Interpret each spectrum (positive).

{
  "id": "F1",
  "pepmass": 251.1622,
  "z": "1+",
  "peak_list": [[67.055,5,"C5H7+"],[81.070,9,"C6H9+"],[84.107,5],[93.914,6],[135.080,6,"C9H11O+"],[150.128,13],[193.083,17,"C9H14NaO3+ (loss of C4H10)"],[251.161,100,"C13H24NaO3+ (precursor)"]]
}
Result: Best ion formula, uncertain: C13H24NaO3+. This scan alone may not settle the call. Confidence 0.84. RT = 171 s.
Ranked candidates for C13H24O3 [M+Na]+: menthyl lactate, CC1CCC(C(C)C)C(OC(=O)C(C)O)C1 0.21; other 0.79

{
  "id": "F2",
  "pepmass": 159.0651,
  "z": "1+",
  "peak_list": [[55.935,9],[57.034,100,"C3H5O+"],[61.029,14,"C2H5O2+ (loss of C5H6O2)"],[117.055,17,"C5H9O3+ (loss of C2H2O)"],[117.959,5],[128.951,9],[131.085,10],[135.945,7],[146.961,7],[159.065,56,"C7H11O4+ (precursor)"]]
}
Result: Best ion formula, uncertain: C7H11O4+. May be an in-source fragment. Confidence 0.82. RT = 174 s

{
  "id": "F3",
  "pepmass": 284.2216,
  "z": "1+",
  "peak_list": [[51.979,6],[70.065,7,"C4H8N+"],[98.096,100,"C6H12N+"],[207.137,7,"C13H19O2+ (loss of C3H11NO)"],[236.969,6],[284.221,46,"C16H30NO3+ (precursor)"]]
}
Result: C16H30NO3+; most likely C16H29NO3 as [M+H]+. No structure assigned. Confidence 0.88. RT = 176 s.
Ranked candidates for C16H29NO3 [M+H]+: CC1CCN(C(=O)OC(C)(C)C)C(CC(=O)C(C)C)C1 0.14; other 0.86

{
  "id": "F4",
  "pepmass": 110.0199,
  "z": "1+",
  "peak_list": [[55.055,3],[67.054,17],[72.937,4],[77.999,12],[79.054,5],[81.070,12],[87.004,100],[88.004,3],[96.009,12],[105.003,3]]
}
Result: Unassigned. RT = 179 s

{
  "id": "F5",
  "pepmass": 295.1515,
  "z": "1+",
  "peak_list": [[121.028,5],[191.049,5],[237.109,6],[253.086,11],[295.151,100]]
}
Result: Best ion formula, uncertain: C14H24NaO5+. This scan alone may not settle the call. RT = 179 s

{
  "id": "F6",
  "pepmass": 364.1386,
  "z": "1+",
  "peak_list": [[107.049,11,"C7H7O+"],[137.046,5],[168.101,6,"C9H14NO2+"],[207.080,8,"C15H11O+"],[225.090,22,"C15H13O2+"],[249.091,10,"C17H13O2+"],[267.101,100,"C17H15O3+ (loss of CH7NO4)"],[268.104,8],[283.097,10,"C17H15O4+ (loss of CH7NO3)"],[285.112,15,"C17H17O4+ (loss of CH5NO3)"]]
}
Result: C18H22NO7+; most likely C18H18O7 as [M+NH4]+. No structure assigned. This scan alone may not settle the call. Confidence 0.88. RT = 180 s.
Ranked candidates for C18H18O7 [M+NH4]+: Inumakilactone B, C=CC1OC(=O)C=C2C3(C)C4OC4C(O)C4(C)C(=O)OC(C43)C3OC213 0.10; Icacenone, O=C1CC2C(CC3OC(=O)C4C3C23COC4(O)C(O)C3)c2occc21 0.03; O=C(O)CCCC1=C(CCCC(=O)O)C(=O)c2c(O)cccc2C1=O 0.03; other 0.84

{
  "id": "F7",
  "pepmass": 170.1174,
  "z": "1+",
  "peak_list": [[56.965,6],[88.953,6],[93.070,10,"C7H9+ (loss of C2H7NO2)"],[95.085,8,"C7H11+ (loss of C2H5NO2)"],[100.112,5,"C6H14N+ (loss of C3H2O2)"],[109.065,8,"C7H9O+ (loss of C2H7NO)"],[110.096,10,"C7H12N+ (loss of C2H4O2)"],[138.091,100,"C8H12NO+ (loss of CH4O)"],[139.095,11],[170.118,34,"C9H16NO2+ (precursor)"]]
}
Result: C9H16NO2+; most likely C9H15NO2 as [M+H]+. No structure assigned. Confidence 0.72. RT = 181 s

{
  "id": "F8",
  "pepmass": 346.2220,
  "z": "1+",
  "peak_list": [[100.076,12,"C5H10NO+"],[101.060,13,"C5H9O2+"],[121.065,5,"C8H9O+"],[151.112,7,"C10H15O+"],[168.138,6,"C10H18NO+"],[186.149,6,"C10H20NO2+"],[250.180,14,"C15H24NO2+ (loss of C2H8O4)"],[286.201,100,"C15H28NO4+ (loss of C2H4O2)"],[287.206,8],[346.222,87,"C17H32NO6+ (precursor)"]]
}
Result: C17H32NO6+; most likely C17H31NO6 as [M+H]+. No structure assigned. Confidence 0.74. RT = 182 s

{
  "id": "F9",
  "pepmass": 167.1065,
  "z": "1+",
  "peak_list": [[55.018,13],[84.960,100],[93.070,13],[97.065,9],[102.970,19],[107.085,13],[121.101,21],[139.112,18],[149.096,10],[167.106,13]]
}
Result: Composition C10H15O2+; not identified further. Some main peaks are unassigned, so the spectrum may be mixed. RT = 182 s

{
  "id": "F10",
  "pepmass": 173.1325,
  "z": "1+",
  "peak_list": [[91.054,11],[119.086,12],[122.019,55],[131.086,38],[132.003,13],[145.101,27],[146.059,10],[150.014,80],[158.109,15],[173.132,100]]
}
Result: Composition C13H17+; not identified further. This scan alone may not settle the call. RT = 183 s

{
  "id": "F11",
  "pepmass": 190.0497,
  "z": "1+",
  "peak_list": [[117.069,4],[131.085,3],[145.065,17],[162.055,100,"C9H8NO2+ (loss of CO)"],[190.050,74,"C10H8NO3+ (precursor)"]]
}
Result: [M+H]+ of C10H7NO3; best candidate, uncertain: Kynurenic acid, O=C(O)c1cc(=O)c2ccccc2[nH]1. Confidence 0.52. RT = 183 s.
Ranked candidates for C10H7NO3 [M+H]+: Kynurenic acid, O=C(O)c1cc(=O)c2ccccc2[nH]1 0.52; 8-hydroxy-2-quinolinecarboxylic acid, O=C(O)c1ccc2cccc(O)c2n1 0.07; other 0.41

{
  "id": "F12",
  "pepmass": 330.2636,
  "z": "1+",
  "peak_list": [[81.070,9,"C6H9+"],[130.122,9,"C7H16NO+"],[267.103,8],[291.832,6],[294.242,17,"C18H32NO2+ (loss of 2 H2O)"],[295.097,7],[300.287,6],[310.893,6],[312.254,22,"C18H34NO3+ (loss of H2O)"],[330.263,100,"C18H36NO4+ (precursor)"]]
}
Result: C18H36NO4+; most likely C18H35NO4 as [M+H]+. No structure assigned. Confidence 0.83. RT = 183 s.
Ranked candidates for C18H35NO4 [M+H]+: CC1NC(CCCCCCCCCC(O)CC(=O)O)CCC1O 0.12; CC(O)C1CCC(CCCCCCCCCC(O)CC(=O)O)N1 0.04; other 0.84

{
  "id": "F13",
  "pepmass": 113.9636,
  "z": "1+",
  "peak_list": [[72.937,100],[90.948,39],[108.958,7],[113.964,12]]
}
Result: Probably not a sample metabolite as such: iron adduct ion, FeC2H4NO+. Confidence 0.97. RT = 185 s

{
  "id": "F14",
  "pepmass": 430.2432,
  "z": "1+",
  "peak_list": [[81.070,10,"C6H9+"],[84.081,7,"C5H10N+ tetrahydropyridinium (piperidine type)"],[102.091,11,"C5H12NO+"],[115.039,11,"C5H7O3+"],[123.117,35,"C9H15+"],[159.065,29,"C7H11O4+"],[216.123,100,"C10H18NO4+"],[217.127,9],[349.198,8],[430.243,22,"C21H36NO8+ (precursor)"]]
}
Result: [M+H]+ of C21H35NO8, probably COC(=O)CCC(=O)OCCN1C(C)(C)CC(OC(=O)CCC(=O)OC)CC1(C)C. Confidence 0.77. RT = 186 s.
Ranked candidates for C21H35NO8 [M+H]+: COC(=O)CCC(=O)OCCN1C(C)(C)CC(OC(=O)CCC(=O)OC)CC1(C)C 0.77; other 0.23

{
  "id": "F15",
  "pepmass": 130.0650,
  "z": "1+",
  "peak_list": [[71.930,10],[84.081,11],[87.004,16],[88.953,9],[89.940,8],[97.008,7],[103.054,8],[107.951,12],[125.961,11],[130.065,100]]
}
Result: Best ion formula, uncertain: C9H8N+. RT = 188 s

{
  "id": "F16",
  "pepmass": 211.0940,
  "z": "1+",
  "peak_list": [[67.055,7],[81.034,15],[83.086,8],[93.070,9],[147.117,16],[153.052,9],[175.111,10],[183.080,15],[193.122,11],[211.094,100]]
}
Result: C9H16NaO4+; most likely C9H16O4 as [M+Na]+. No structure assigned. RT = 189 s

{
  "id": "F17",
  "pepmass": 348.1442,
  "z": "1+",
  "peak_list": [[107.049,7,"C7H7O+"],[121.029,7,"C7H5O2+"],[204.063,7],[253.086,20,"C16H13O3+ (loss of C2H9NO3)"],[277.086,36,"C18H13O3+ (loss of H9NO3)"],[295.096,100,"C18H15O4+ (loss of 2 H2O + NH3)"],[296.099,15],[313.107,7,"C18H17O5+ (loss of H2O + NH3)"],[329.113,12],[330.118,11]]
}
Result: C18H22NO6+; most likely C18H18O6 as [M+NH4]+. No structure assigned. Confidence 0.84. RT = 190 s.
Ranked candidates for C18H18O6 [M+NH4]+: O=C(O)CCc1ccc(O)c(-c2cc(CCC(=O)O)ccc2O)c1 0.12; other 0.88

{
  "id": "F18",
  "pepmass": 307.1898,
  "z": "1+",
  "peak_list": [[81.070,57,"C6H9+"],[95.085,40,"C7H11+"],[107.085,55,"C8H11+"],[109.065,37,"C7H9O+"],[123.080,43,"C8H11O+"],[131.086,41,"C10H11+"],[145.101,45,"C11H13+"],[163.112,55,"C11H15O+"],[273.185,78],[291.195,100]]
}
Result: Composition C18H27O4+; not identified further. Confidence 0.96. RT = 191 s

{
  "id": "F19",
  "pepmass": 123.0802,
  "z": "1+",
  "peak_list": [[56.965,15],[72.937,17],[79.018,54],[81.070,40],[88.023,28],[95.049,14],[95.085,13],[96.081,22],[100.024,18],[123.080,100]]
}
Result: C8H11O+; most likely C8H10O as [M+H]+. No structure assigned. RT = 191 s

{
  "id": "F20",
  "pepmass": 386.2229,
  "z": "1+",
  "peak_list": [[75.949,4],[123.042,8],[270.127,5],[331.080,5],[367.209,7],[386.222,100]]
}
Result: Best ion formula, uncertain: C25H28N3O+. This scan alone may not settle the call. RT = 192 s

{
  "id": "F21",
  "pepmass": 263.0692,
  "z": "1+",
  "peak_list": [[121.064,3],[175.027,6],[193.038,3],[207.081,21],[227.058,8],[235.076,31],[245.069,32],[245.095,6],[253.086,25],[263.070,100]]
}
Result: Best ion formula, uncertain: C17H11O3+. This scan alone may not settle the call. RT = 193 s

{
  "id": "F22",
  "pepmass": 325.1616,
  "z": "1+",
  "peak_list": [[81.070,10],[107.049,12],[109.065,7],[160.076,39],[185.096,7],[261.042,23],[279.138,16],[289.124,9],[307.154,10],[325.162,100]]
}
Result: Best ion formula, uncertain: C15H26NaO6+. This scan alone may not settle the call. RT = 193 s

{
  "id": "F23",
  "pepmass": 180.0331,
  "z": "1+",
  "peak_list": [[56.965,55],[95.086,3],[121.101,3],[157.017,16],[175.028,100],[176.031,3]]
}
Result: Probably not a sample metabolite as such: calcium adduct ion, CaC7H10NO2+. Confidence 0.60. RT = 194 s

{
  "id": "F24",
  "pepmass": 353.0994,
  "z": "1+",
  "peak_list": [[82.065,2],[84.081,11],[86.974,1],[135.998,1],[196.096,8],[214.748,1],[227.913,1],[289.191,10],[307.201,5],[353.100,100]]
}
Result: Fragments with one fitting formula: 84.081 C5H10N+, 82.065 C5H8N+. RT = 194 s

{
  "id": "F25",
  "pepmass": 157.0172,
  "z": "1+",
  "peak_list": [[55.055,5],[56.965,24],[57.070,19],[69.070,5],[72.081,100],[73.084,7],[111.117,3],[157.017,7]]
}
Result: Reads as inorganic or metal-containing ion. This scan alone may not settle the call. Confidence 0.78. RT = 195 s

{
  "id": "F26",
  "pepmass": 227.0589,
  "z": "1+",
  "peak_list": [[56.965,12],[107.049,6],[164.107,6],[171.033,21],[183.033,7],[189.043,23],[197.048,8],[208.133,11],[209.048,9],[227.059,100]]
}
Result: Reads as metal adduct ion. This scan alone may not settle the call. Confidence 0.95. RT = 195 s

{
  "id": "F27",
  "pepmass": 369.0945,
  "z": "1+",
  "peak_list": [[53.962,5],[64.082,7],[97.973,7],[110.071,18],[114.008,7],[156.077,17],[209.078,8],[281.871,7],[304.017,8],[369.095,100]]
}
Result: Best ion formula, uncertain: C18H18NaO7+. This scan alone may not settle the call. RT = 199 s

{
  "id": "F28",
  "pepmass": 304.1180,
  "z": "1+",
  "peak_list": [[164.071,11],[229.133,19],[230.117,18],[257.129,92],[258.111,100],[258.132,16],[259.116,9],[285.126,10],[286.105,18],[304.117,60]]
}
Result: Mass differences fit C2H2O3 to 230.117. RT = 200 s

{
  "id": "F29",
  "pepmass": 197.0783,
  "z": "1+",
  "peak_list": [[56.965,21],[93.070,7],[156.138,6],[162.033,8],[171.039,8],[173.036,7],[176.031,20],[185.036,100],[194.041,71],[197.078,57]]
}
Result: Unknown. RT = 201 s

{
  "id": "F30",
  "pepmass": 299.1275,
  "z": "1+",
  "peak_list": [[107.049,19,"C7H7O+"],[133.065,21,"C9H9O+"],[147.044,60,"C9H7O2+"],[225.091,30,"C15H13O2+ (loss of C3H6O2)"],[239.106,22,"C16H15O2+ (loss of C2H4O2)"],[253.085,55,"C16H13O3+ (loss of C2H6O)"],[263.107,38,"C18H15O2+ (loss of 2 H2O)"],[271.096,17,"C16H15O4+ (loss of C2H4)"],[281.117,100,"C18H17O3+ (loss of H2O)"],[299.128,29,"C18H19O4+ (precursor)"]]
}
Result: [M+H]+ of C18H18O4, probably Enterolactone, O=C1OCC(Cc2cccc(O)c2)C1Cc1cccc(O)c1. Confidence 0.73. RT = 202 s.
Ranked candidates for C18H18O4 [M+H]+: Enterolactone, O=C1OCC(Cc2cccc(O)c2)C1Cc1cccc(O)c1 0.73; other 0.27

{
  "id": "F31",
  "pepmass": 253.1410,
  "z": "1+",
  "peak_list": [[97.065,14,"C6H9O+"],[107.049,12,"C7H7O+"],[121.065,5,"C8H9O+"],[183.080,6],[193.123,7,"C12H17O2+ (loss of H5NaO2)"],[195.100,8,"C9H16NaO3+ (loss of C3H6O)"],[207.080,8],[211.075,12],[225.090,11],[253.141,100,"C12H22NaO4+ (precursor)"]]
}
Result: Best ion formula, uncertain: C12H22NaO4+. The call may need more than this one scan. Confidence 0.67. RT = 202 s

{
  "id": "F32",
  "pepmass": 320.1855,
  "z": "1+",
  "peak_list": [[84.081,10,"C5H10N+"],[118.065,6,"C8H8N+"],[211.075,10],[220.133,11,"C13H18NO2+"],[239.069,27],[274.181,5],[302.175,82,"C18H24NO3+ (loss of H2O)"],[303.125,5],[315.054,12],[320.185,100,"C18H26NO4+ (precursor)"]]
}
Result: C18H26NO4+; most likely C18H25NO4 as [M+H]+. No structure assigned. Confidence 0.70. RT = 202 s

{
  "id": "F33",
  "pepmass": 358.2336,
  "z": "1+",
  "peak_list": [[81.070,2,"C6H9+"],[87.044,6,"C4H7O2+"],[104.070,4,"C4H10NO2+"],[168.138,5,"C10H18NO+"],[172.133,2,"C9H18NO2+"],[186.148,13,"C10H20NO2+"],[326.207,5,"C16H28N3O4+ (loss of CH4O)"],[340.064,10],[340.222,3,"C17H30N3O4+ (loss of H2O)"],[358.233,100,"C17H32N3O5+ (precursor)"]]
}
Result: Best ion formula, uncertain: C17H32N3O5+. This scan alone may not settle the call. Confidence 0.79. RT = 203 s

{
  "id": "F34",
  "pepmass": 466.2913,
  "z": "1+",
  "peak_list": [[110.071,89,"C5H8N3+"],[156.077,100,"C6H10N3O2+"],[420.282,5],[466.291,49,"C24H40N3O6+ (precursor)"]]
}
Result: Best ion formula, uncertain: C24H40N3O6+. Class: Carboxylic acids and derivatives. Confidence 0.64. RT = 205 s

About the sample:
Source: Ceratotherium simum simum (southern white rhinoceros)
Mass spectrometer: Q Exactive
Preparation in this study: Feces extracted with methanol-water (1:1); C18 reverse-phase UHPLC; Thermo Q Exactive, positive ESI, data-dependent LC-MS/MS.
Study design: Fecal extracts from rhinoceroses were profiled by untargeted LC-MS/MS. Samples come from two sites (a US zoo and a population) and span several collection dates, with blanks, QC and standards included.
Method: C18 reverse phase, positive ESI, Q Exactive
Extract: methanol-water (1:1)
Health: healthy
Latitude and longitude as deposited: 32.88 N, 117.23 W
Sex: female
Setting: zoo
Material: feces
Data set: SD Zoo - Rhino fecal samples 2019
Tags: Rhino, fecal
Accession: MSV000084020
